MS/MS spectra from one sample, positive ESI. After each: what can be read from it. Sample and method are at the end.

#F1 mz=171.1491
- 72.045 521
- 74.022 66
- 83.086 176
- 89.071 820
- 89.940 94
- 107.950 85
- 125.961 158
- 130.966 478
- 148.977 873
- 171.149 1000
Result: Best ion formula, uncertain: C9H19N2O+. tR 4 s.

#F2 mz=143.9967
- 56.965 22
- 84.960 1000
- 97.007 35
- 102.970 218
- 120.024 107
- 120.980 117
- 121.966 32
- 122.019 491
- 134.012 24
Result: Reads as inorganic or metal-containing ion. A better scan would help confirm this. tR 4 s.

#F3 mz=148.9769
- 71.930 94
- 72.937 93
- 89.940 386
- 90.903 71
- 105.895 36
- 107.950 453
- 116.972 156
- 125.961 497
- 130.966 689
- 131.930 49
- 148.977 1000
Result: Reads as inorganic or metal-containing ion. tR 8 s.

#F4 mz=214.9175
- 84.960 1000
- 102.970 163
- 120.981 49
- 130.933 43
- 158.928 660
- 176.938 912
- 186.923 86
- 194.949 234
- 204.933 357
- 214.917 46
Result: Reads as inorganic or metal-containing ion. tR 13 s.

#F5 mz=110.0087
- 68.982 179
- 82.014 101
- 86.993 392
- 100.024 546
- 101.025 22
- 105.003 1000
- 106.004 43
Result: Reads as magnesium adduct ion (MgC3H4NO2+). tR 13 s.

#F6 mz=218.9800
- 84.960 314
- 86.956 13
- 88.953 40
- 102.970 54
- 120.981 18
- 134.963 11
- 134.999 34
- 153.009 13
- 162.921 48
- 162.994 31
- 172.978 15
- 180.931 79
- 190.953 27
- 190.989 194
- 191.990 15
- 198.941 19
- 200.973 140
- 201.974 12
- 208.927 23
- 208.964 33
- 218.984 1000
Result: Reads as inorganic or metal-containing ion. tR 13 s.

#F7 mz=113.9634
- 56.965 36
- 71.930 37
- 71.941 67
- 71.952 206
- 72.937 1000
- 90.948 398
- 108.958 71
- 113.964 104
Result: Reads as inorganic or metal-containing ion. tR 13 s.

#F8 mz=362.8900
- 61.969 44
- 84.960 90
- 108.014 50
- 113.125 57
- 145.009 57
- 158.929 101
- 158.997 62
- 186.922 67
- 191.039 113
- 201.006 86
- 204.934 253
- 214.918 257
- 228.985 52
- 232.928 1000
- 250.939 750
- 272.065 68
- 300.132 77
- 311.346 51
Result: Reads as inorganic or metal-containing ion. tR 14 s.

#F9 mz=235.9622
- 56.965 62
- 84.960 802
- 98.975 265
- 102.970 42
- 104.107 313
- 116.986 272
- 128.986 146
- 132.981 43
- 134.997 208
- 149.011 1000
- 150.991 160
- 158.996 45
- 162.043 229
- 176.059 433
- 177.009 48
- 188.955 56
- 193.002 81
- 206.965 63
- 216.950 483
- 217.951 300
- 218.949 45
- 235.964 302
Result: Reads as inorganic or metal-containing ion. A better scan would help confirm this. tR 14 s.

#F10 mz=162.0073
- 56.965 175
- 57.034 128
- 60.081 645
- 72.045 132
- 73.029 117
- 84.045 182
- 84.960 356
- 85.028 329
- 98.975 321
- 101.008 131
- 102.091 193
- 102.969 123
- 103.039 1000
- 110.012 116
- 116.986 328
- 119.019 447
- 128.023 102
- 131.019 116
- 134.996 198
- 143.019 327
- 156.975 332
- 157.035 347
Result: Reads as inorganic or metal-containing ion. A better scan would help confirm this. tR 14 s.

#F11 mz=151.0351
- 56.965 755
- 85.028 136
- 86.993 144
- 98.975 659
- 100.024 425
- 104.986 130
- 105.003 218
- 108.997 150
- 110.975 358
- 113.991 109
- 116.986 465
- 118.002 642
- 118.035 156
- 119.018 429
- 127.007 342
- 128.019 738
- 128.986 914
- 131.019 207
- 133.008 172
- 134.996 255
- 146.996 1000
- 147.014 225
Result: Reads as magnesium adduct ion (MgC5H7N2O2+). A better scan would help confirm this. tR 14 s.

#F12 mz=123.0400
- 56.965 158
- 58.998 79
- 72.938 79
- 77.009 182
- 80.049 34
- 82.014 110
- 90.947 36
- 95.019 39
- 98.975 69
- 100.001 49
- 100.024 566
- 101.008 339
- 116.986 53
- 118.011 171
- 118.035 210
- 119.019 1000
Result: Reads as magnesium adduct ion (MgC4H7N2O+). tR 14 s.

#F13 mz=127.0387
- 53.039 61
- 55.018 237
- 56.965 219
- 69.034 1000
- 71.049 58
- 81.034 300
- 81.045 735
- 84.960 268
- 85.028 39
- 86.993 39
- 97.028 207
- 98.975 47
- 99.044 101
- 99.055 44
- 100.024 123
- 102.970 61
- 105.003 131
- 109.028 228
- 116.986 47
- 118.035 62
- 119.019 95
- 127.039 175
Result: Ion formula C6H7O3+; adduct and structure open. A better scan would help confirm this. tR 15 s.
Annotated peaks: 53.039 C4H5+ (loss of C2H2O3); 55.018 C3H3O+ (loss of C3H4O2); 69.034 C4H5O+ (loss of C2H2O2); 71.049 C4H7O+ (loss of C2O2); 81.034 C5H5O+ (loss of CH2O2); 97.028 C5H5O2+ (loss of CH2O); 99.044 C5H7O2+ (loss of CO); 109.028 C6H5O2+ (loss of H2O); 127.039 C6H7O3+ (precursor)

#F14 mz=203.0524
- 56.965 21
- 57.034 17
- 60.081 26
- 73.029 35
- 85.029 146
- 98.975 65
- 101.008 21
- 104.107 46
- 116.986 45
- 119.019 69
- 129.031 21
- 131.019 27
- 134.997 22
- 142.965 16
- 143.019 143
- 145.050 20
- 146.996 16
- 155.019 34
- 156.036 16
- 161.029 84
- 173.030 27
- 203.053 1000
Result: Best ion formula, uncertain: C6H12NaO6+. A better scan would help confirm this. tR 16 s.

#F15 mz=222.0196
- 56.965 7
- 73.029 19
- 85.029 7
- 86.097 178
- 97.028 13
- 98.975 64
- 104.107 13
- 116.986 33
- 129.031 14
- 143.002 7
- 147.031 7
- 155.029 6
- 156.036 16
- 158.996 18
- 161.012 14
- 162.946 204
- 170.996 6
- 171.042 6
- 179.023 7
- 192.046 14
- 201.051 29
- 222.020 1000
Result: Likely choline sulfate, C[N+](C)(C)CCOS(=O)(=O)[O-] (C5H13NO4S, [M+K]+). tR 16 s.
Ranked candidates for C5H13NO4S [M+K]+: 0.70 choline sulfate, C[N+](C)(C)CCOS(=O)(=O)[O-]; 0.30 none of these
Annotated peaks: 73.029 C3H5O2+; 86.097 C5H12N+; 97.028 C5H5O2+; 98.975 H3O4S+; 129.031 C4H10KO2+ (loss of CH3NO2S); 162.946 C2H4KO4S+ (loss of C3H9N); 222.020 C5H13KNO4S+ (precursor)

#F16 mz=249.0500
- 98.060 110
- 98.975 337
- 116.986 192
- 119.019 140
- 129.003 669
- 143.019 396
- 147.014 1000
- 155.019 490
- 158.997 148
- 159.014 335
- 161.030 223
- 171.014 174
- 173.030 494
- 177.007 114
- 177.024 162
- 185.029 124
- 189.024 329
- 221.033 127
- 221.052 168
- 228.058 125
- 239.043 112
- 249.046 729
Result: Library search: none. No confident formula. Low-mass fragments fit 98.060 C5H8NO+. tR 19 s.

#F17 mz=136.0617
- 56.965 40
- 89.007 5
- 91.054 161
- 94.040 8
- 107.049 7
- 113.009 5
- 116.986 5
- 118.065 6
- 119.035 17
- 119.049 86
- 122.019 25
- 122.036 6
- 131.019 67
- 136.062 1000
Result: Ion formula C5H6N5+; adduct and structure open. A better scan would help confirm this. tR 21 s.

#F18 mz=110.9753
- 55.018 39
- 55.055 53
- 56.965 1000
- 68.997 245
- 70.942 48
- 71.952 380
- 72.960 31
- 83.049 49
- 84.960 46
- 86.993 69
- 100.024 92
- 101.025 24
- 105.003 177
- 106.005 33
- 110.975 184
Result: Reads as calcium adduct ion (CaC3H3O2+). tR 21 s.

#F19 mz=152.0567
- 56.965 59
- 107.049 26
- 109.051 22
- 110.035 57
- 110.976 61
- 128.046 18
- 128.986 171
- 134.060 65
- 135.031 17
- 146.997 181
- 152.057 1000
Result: Ion formula C5H6N5O+; adduct and structure open. tR 24 s.

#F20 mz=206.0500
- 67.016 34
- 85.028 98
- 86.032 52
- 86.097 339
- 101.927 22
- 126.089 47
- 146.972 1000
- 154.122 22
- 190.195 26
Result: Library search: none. No confident formula. Low-mass fragments fit 86.097 C5H12N+, 85.028 C4H5O2+. tR 24 s.

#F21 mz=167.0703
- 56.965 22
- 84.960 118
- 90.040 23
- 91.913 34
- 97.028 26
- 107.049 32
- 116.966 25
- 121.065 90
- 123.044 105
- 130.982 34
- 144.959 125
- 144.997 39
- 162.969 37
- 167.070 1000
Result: Likely formula C9H10O3 ([M+H]+, ion C9H11O3+). tR 26 s.

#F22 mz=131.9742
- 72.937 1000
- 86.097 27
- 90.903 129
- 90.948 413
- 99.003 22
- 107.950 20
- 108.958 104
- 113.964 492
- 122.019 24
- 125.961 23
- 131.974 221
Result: Reads as inorganic or metal-containing ion. tR 33 s.

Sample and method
Species: Mus musculus
MS platform: Q Exactive
Social defeat: SHC
Time: day -1
Latitude and longitude as deposited: 40.10 N, 107.25 W
Method: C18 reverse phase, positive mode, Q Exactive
Material: feces
Strain: C57BL/6N
Setting: chronic disruption of rhythms
Treatment: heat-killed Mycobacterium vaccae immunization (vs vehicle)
Study: ONR Primary - Stool
